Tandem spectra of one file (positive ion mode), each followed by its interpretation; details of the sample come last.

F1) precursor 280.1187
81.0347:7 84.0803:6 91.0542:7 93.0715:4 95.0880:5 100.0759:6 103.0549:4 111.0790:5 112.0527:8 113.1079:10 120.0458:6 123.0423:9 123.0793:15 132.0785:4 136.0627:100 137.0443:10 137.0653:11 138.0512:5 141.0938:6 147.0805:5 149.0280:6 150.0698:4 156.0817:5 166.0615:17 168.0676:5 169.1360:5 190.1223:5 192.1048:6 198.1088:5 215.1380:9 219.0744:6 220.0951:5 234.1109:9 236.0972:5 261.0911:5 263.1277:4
By mass alone: 113.1079 C6H13N2+, 91.0542 C7H7+, 84.0803 C5H10N+, 81.0347 C5H5O+. No confident formula. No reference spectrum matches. Observed at 0.8 min.

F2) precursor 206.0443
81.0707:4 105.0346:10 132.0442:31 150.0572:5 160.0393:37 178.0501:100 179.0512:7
[M+H]+ of C10H7NO4; best candidate, uncertain: xanthurenic acid, O=C(O)c1cc(O)c2cccc(O)c2n1. Confidence 0.66. Observed at 1.0 min.
Annotated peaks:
178.0501: C9H8NO3+ (CO lost)
160.0393: C9H6NO2+ (CH2O2 lost)
132.0442: C8H6NO+ (C2H2O3 lost)
105.0346: C7H5O+
Structure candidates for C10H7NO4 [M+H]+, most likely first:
xanthurenic acid, O=C(O)c1cc(O)c2cccc(O)c2n1, p=66%
6-hydroxykynurenic acid, O=C(O)c1cc(=O)c2cc(O)ccc2[nH]1, p=4%
not listed, p=30%

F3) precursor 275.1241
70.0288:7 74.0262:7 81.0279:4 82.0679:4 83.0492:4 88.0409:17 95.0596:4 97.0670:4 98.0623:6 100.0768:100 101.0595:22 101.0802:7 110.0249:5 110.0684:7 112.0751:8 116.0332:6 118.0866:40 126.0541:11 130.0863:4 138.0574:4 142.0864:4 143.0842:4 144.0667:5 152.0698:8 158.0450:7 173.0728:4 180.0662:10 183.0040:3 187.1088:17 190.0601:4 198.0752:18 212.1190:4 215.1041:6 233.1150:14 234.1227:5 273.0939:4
Losses from the precursor: C2H2O to 233.1150. Tentative formulas, best first: C11H19N2O6+ (82% of fragment height). If right, neutral C11H18N2O6, [M+H]+. If C11H19N2O6+: peaks explained: 233.1150 C9H17N2O5+, 215.1041 C9H15N2O4+, 198.0752 C9H12NO4+, 187.1088 C8H15N2O3+, 180.0662 C9H10NO3+, 158.0450 C6H8NO4+, 144.0667 C6H10NO3+, 126.0541 C6H8NO2+, 118.0866 C5H12NO2+, 112.0751 C6H10NO+, 110.0249 C5H4NO2+, 101.0595 C5H9O2+, 100.0768 C5H10NO+, 88.0409 C3H6NO2+, 83.0492 C5H7O+, 70.0288 C3H4NO+. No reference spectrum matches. Observed at 0.6 min.

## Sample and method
Organism: Rhinoceros unicornis
Instrument: maXis
Study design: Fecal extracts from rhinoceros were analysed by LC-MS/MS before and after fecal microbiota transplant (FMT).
Preparation in this study: Fecal samples extracted with standard methanol extraction; Bruker maXis Impact QTOF, C18 reversed-phase UHPLC, positive polarity LC-MS/MS.
This injection: method: maXis C18 UHPLC positive; material: feces; extract: methanol
Dataset: SD Zoo - Rhino FMT - Maxis
Tags: Rhino, fecal
